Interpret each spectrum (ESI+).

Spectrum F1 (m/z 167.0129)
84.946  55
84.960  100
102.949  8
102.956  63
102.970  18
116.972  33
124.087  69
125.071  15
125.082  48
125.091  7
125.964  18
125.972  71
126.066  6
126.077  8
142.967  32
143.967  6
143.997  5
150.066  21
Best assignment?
Not annotated. Elutes at 9.1 min.

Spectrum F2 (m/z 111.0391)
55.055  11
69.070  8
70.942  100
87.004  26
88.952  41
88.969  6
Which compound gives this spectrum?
Not annotated. Elutes at 2.5 min.

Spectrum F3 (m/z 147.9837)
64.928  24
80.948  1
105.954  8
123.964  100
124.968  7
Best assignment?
Reads as inorganic or metal-containing ion. (p = 0.80). Elutes at 9.2 min.

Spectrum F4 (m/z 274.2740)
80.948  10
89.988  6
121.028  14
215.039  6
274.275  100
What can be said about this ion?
Tentative composition C16H36NO2+. Elutes at 8.4 min.

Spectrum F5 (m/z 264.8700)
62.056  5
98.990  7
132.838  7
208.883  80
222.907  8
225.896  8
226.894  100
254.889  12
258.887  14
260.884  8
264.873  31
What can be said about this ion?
Reads as inorganic or metal-containing ion. (p = 0.80). Elutes at 11.9 min.

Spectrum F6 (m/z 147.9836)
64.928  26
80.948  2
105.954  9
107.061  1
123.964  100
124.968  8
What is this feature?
Reads as inorganic or metal-containing ion. (p = 0.80). Elutes at 8.7 min.

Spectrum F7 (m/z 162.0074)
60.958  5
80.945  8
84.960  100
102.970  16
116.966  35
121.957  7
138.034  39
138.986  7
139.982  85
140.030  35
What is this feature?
Reads as inorganic or metal-containing ion. (p = 0.80). Elutes at 3.0 min.

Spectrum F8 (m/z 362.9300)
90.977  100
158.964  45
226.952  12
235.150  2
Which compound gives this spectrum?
Likely salt cluster ion: C2H9O10SNa6+. (p = 0.97). Elutes at 0.3 min.

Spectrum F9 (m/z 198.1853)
74.097  31 C4H12N+
74.931  5
74.938  10
75.945  8
91.054  49 C7H7+
97.991  6
100.076  9 C5H10NO+ loss of C7H14
102.091  26 C5H12NO+ loss of C7H12
114.969  5
115.964  88
116.002  8
133.975  43
158.154  100 C9H20NO+ loss of C3H4
198.185  100 precursor
Identity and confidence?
Tentative composition C12H24NO+. (p = 0.74). Elutes at 4.6 min.

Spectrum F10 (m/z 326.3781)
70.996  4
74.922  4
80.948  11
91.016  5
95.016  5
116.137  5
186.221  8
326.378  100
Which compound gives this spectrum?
Tentative composition C22H48N+. Elutes at 7.2 min.

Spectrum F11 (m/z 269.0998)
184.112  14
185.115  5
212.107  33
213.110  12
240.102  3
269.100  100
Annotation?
Tentative composition C16H14NO3+. The selected precursor is its M+1 isotope peak. (p = 0.74). Elutes at 5.4 min.

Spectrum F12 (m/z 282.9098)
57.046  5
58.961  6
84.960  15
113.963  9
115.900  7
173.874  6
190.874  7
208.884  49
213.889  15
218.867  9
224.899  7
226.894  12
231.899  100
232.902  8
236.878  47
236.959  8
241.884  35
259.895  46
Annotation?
Reads as inorganic or metal-containing ion. (p = 0.80). Elutes at 12.0 min.

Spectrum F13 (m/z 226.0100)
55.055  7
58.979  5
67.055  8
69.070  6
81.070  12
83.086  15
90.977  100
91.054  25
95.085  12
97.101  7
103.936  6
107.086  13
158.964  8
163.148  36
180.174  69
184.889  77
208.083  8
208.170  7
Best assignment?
No annotation. Elutes at 9.2 min.

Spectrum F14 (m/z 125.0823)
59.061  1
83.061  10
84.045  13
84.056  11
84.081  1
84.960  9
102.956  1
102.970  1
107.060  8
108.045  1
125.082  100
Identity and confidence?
No confident match or formula. Elutes at 8.5 min.

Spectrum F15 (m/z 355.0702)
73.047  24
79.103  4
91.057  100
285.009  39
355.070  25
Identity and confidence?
Reads as siloxane background ion. (p = 0.95). Elutes at 6.8 min.

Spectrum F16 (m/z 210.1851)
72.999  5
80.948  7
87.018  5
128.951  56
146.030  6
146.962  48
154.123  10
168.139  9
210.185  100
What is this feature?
Losses from the precursor: C3H6 to 168.139, C4H8 to 154.123. Elutes at 4.3 min.

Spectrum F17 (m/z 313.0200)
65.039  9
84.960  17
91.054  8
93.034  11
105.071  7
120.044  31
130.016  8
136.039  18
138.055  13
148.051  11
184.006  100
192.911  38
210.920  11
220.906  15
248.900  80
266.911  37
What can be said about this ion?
Not annotated. Elutes at 3.0 min.

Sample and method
Instrument: Q Exactive
Preparation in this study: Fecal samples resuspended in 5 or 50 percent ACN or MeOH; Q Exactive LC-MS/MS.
Run type: standard
Material: standard mix
Project: Fecal characterization test dataset
Accession: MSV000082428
